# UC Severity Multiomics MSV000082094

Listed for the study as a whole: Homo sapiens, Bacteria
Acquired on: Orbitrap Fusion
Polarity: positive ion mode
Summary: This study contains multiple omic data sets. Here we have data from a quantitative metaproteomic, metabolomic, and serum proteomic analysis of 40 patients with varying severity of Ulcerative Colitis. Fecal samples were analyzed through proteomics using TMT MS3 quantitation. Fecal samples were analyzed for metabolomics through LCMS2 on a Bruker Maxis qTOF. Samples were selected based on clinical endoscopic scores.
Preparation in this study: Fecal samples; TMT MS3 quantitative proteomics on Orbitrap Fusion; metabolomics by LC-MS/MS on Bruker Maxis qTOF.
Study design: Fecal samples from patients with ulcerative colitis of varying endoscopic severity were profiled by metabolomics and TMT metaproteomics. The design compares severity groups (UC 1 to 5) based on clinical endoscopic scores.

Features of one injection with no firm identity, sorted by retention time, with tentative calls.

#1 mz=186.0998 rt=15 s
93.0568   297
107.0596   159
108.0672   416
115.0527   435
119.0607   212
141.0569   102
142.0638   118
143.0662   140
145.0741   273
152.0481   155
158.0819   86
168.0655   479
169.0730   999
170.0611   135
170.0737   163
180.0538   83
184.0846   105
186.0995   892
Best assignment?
Mass differences fit NH3 to 169.0730. Ranked ion formulas (unconfirmed): C9H13N3Na+, score 0.28.

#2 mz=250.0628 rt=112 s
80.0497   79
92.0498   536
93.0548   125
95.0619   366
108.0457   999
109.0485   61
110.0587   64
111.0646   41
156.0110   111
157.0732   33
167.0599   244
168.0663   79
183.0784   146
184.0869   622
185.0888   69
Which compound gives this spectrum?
Small ions: 92.0498 C6H6N+, 80.0497 C5H6N+.

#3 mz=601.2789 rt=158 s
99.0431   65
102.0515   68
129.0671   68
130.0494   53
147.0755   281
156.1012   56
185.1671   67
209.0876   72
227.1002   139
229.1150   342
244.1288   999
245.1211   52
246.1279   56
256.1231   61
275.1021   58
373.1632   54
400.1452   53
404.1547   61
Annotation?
Small ions: 147.0755 C5H11N2O3+, 130.0494 C5H8NO3+.

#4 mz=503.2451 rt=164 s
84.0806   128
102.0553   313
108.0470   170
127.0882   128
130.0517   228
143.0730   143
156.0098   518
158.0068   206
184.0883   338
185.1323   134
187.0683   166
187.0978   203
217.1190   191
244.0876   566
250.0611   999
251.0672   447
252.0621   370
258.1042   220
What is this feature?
Small ions: 102.0553 C4H8NO2+, 84.0806 C5H10N+.

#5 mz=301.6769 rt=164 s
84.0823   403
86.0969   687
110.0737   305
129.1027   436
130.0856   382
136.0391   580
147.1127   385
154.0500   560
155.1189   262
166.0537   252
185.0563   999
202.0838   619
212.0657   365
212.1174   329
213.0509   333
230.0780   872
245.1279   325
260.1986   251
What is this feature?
Small ions: 86.0969 C5H12N+.

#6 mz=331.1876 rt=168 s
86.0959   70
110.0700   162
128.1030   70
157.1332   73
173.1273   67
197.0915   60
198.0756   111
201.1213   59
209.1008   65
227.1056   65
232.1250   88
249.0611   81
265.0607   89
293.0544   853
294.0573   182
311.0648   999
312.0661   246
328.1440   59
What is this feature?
Best ion formula, uncertain: C18H28NaO4+. The call may need more than this one scan. Some main peaks are unassigned, so the spectrum may be mixed.

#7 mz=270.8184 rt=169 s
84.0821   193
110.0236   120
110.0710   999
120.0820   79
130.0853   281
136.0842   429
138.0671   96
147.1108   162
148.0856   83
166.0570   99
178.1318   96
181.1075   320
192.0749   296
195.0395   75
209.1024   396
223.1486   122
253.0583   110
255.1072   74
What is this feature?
Unassigned.

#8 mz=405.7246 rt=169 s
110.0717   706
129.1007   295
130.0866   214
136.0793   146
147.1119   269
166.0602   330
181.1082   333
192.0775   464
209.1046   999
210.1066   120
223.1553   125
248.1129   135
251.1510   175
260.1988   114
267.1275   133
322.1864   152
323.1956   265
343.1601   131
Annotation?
Small ions: 147.1119 C6H15N2O2+, 130.0866 C6H12NO2+.

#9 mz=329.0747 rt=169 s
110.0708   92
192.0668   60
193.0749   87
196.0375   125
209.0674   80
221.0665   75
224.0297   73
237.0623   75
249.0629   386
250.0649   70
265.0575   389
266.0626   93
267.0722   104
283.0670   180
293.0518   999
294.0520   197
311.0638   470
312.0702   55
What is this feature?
Likely formula C16H12N2O6 ([M+H]+, ion C16H13N2O6+).

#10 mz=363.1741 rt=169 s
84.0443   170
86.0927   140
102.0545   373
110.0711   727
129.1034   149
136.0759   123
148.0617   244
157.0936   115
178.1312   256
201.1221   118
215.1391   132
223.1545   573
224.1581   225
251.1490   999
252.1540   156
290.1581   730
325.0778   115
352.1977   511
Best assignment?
Mass differences fit C6H10O5 to 201.1221. Small ions: 102.0545 C4H8NO2+, 84.0443 C4H6NO+.

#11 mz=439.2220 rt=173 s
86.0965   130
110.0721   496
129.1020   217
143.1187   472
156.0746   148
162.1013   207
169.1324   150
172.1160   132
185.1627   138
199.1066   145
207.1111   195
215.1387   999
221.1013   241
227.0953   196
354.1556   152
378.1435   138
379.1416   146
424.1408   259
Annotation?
Small ions: 143.1187 C7H15N2O+, 86.0965 C5H12N+.

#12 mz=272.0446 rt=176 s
83.0568   70
84.0812   176
88.0213   64 C3H6NS+
93.0457   190 C5H5N2+ from *Nc1ccccn1
95.0623   80
103.0547   65 C8H7+
110.0705   999 C5H8N3+
120.0645   67
136.0842   144
150.0549   77 C8H8NO2+
156.0792   70 C9H11NNa+
172.0630   72
184.0818   66
197.0756   192
199.0603   83
209.0698   122
253.0583   221
255.1158   80
What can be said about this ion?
Likely Sulfapyridine, Nc1ccc(S(=O)(=O)Nc2ccccn2)cc1 (C11H11N3O2S, [M+Na]+). Another ion of the same compound would help confirm this. Estimated probability 0.81.

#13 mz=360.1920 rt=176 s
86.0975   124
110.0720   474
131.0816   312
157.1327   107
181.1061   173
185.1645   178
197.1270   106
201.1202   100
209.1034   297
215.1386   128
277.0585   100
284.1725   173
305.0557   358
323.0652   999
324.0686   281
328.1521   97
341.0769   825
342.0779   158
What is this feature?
Small ions: 86.0975 C5H12N+.

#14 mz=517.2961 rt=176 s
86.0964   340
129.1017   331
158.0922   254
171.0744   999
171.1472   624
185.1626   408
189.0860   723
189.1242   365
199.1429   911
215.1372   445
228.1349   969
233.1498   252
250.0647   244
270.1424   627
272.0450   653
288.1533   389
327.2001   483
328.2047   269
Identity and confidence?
Small ions: 86.0964 C5H12N+.

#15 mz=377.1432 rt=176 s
110.0724   92
116.0730   114
120.0797   50 C8H10N+
136.0751   405 C8H10NO+
141.1006   47 C7H13N2O+
159.0919   50 C10H11N2+
172.0866   586 C10H10N3+
173.0919   73
191.0896   53
200.0807   94 C11H10N3O+
211.1566   49
216.0800   335 C16H10N+
217.0736   47
241.1325   50 C15H17N2O+
243.0846   999 C11H15O6+
244.0900   181
359.1236   101
377.1470   161 precursor
Best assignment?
Tentatively Riboflavin, Cc1cc2nc3c(=O)[nH]c(=O)nc-3n(CC(O)C(O)C(O)CO)c2cc1C (C17H20N4O6, [M+H]+). Likely class: Pteridines and derivatives. Estimated probability 0.67.
Structure candidates for C17H20N4O6 [M+H]+, most likely first: Riboflavin, Cc1cc2nc3c(=O)[nH]c(=O)nc-3n(CC(O)C(O)C(O)CO)c2cc1C 67% | Cc1cc2nc3[nH]c(=O)n(CC(O)C(O)C(O)CO)c(=O)c3nc2cc1C 10% | Cc1cccc2c1nc1c(=O)n(C)c(=O)nc-1n2CC(O)C(O)C(O)CO 5% | Cc1cc2nc(-c3nnco3)c(=O)n(CC(O)C(O)C(O)CO)c2cc1C 4% | none of these 14%

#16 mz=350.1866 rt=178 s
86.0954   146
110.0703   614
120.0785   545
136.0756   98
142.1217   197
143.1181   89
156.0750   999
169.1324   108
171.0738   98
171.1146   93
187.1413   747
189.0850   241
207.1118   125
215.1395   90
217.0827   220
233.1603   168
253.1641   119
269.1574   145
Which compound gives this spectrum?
Small ions: 143.1181 C7H15N2O+, 86.0954 C5H12N+.

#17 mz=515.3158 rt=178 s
120.0798   205 C8H10N+
129.1045   138
157.0952   162
171.1472   786
172.1517   180
183.1147   263
183.1513   115
184.0853   125 C11H10N3+
189.1219   257 C8H17N2O3+
199.1427   999 C10H19N2O2+
200.1413   140 C14H18N+
228.1330   390 C10H18N3O3+
229.1340   117
250.0621   259
263.1379   157 C14H19N2O3+
270.1785   120
299.2039   301 C9H27N6O5+
327.2011   274 C15H27N4O4+
Identity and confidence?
Likely formula C23H42N6O7 ([M+H]+, ion C23H43N6O7+). Estimated probability 0.90.
Structure candidates for C23H42N6O7 [M+H]+, most likely first: CC(NC(=O)C(NC(=O)CNC(=O)C(C)NC(=O)C(NC(=O)C(N)C(C)C)C(C)C)C(C)C)C(=O)O (in silico) 17% | none of these 83%

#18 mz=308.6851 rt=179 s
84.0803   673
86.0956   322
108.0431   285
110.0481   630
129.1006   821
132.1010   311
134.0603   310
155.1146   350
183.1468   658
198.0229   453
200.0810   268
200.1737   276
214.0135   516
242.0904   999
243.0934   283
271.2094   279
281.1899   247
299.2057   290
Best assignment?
Small ions: 86.0956 C5H12N+, 84.0803 C5H10N+.

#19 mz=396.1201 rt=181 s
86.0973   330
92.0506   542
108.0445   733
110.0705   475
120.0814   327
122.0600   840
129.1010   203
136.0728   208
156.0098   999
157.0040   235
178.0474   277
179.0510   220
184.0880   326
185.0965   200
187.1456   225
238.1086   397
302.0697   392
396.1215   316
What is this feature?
Small ions: 120.0814 C8H10N+, 86.0973 C5H12N+.

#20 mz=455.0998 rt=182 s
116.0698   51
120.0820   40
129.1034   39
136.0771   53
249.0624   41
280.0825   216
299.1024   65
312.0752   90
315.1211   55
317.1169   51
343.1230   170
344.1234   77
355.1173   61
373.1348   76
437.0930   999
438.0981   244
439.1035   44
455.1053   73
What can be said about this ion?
Mass differences fit H2O to 437.0930. Small ions: 116.0698 C5H10NO2+. Ranked ion formulas (unconfirmed): C19H21FN2O8P+, score 0.23.

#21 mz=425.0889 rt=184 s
169.0752   85
175.0501   43 C9H7N2O2+
221.0684   88
222.0795   125
223.0889   46
249.0633   57
250.0715   296 C12H12NO5+
251.0771   56
282.0640   170
299.1271   137 C19H15N4+
300.1293   43
315.1242   178 C19H15N4O+
343.1169   341 C20H15N4O2+ (H2O3S lost)
344.1200   79
379.0837   71 C19H15N4O3S+ (CH2O2 lost)
407.0798   999 C20H15N4O4S+ (H2O lost)
408.0812   239
409.0810   67
Identity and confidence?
Likely formula C20H16N4O5S ([M+H]+, ion C20H17N4O5S+). A better scan would help confirm this. Estimated probability 0.88.

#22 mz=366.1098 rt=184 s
92.0493   247 C6H6N+
93.0587   160
95.0580   163
99.0444   601 C5H7O2+
108.0445   742 C6H6NO+
110.0720   221 C5H8N3+
120.0827   164 C5H14NS+
136.0765   155 C8H10NO+
156.0108   999 C6H6NO2S+
157.0094   190
184.0863   614 C11H10N3+
208.0950   672 C11H14NO3+
209.0997   159
210.1013   292 C13H12N3+
272.0559   337
276.0787   142 C13H14N3O2S+ (C3H6O3 lost)
300.1326   235 C16H18N3O3+ (H2O2S lost)
366.1076   578 precursor
What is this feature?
Best ion formula, uncertain: C16H20N3O5S+. Likely class: Benzene and substituted derivatives. Estimated probability 0.70.

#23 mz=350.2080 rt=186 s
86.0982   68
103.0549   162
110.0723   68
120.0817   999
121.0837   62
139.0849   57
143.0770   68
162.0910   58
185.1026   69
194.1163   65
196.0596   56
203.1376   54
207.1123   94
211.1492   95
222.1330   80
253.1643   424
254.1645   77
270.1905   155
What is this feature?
Small ions: 120.0817 C8H10N+, 103.0549 C8H7+.

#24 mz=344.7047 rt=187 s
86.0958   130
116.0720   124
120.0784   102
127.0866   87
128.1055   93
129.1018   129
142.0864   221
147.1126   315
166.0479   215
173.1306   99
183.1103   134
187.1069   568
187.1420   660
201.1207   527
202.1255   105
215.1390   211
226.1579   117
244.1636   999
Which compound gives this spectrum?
Small ions: 86.0958 C5H12N+.

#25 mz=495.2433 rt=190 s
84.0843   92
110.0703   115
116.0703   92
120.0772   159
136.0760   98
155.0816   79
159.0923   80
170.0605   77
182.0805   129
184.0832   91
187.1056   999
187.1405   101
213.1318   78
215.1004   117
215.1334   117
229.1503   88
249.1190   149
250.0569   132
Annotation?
Best ion formula, uncertain: C23H35N4O8+. The call may need more than this one scan. Some main peaks are unassigned, so the spectrum may be mixed.
